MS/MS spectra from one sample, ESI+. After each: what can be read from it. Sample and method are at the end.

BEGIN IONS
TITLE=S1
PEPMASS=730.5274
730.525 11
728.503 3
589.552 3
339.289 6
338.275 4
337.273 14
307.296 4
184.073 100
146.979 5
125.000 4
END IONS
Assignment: Tentatively the lipid PC 32:3 (C40H74NO8P, [M+H]+). What was isolated is the M+2 isotope of that ion. (p = 0.58). Eluted at 11.1 min.

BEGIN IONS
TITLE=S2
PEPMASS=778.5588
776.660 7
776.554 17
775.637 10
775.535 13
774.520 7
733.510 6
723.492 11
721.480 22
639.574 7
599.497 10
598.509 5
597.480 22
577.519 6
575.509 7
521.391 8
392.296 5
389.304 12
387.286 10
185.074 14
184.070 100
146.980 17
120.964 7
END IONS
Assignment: Ion formula probably C41H81NO10P+. Eluted at 12.0 min.

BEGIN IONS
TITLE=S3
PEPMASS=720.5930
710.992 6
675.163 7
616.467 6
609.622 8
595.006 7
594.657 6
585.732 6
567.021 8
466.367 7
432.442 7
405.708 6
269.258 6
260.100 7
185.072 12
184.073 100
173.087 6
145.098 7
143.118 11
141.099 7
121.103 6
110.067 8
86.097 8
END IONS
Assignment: Small ions: 143.118 C7H15N2O+, 86.097 C5H12N+. Eluted at 13.5 min.

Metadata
Organism or sample type: Homo sapiens
Acquired on: maXis
Material: sputum
Method: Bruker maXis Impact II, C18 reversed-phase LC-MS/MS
Extract: ethyl acetate and methanol
Clinical group: cystic fibrosis
Study: Longitudinal CF Sputum Samples
